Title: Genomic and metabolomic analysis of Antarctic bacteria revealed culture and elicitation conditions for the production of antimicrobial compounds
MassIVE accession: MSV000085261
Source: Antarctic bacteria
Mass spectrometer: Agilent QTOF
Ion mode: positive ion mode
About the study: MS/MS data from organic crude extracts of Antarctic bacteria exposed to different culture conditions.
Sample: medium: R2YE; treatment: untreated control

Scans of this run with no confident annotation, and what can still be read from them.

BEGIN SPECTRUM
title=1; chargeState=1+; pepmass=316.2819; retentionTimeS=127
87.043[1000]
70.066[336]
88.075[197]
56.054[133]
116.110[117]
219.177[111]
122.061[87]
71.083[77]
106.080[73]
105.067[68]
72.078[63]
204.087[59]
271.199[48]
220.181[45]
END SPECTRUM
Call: C18H38NO3+; most likely C18H37NO3 as [M+H]+. No structure assigned. A better scan would help confirm this. Confidence 0.76.
Peaks: m/z 70.066 C4H8N+ | m/z 87.043 C4H7O2+ | m/z 88.075 C4H10NO+
Structure candidates for C18H34O3 [M+NH4]+, most likely first: FA 18:1+1O, CCCCCCCCC1OC1CCCCCCCC(=O)O 0.18 | not listed 0.82

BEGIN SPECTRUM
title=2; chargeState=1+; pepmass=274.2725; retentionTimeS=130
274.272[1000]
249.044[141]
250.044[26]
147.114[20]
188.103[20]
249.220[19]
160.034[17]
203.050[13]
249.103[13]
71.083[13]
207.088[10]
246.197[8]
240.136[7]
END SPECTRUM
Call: Composition C16H36NO2+; not identified further. A better scan would help confirm this.

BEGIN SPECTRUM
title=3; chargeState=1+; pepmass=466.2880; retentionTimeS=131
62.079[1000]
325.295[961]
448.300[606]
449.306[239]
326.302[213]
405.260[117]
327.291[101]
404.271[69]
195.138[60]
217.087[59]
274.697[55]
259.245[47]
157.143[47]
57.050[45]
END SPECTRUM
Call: Ion formula probably C22H45NO7P+. A better scan would help confirm this.
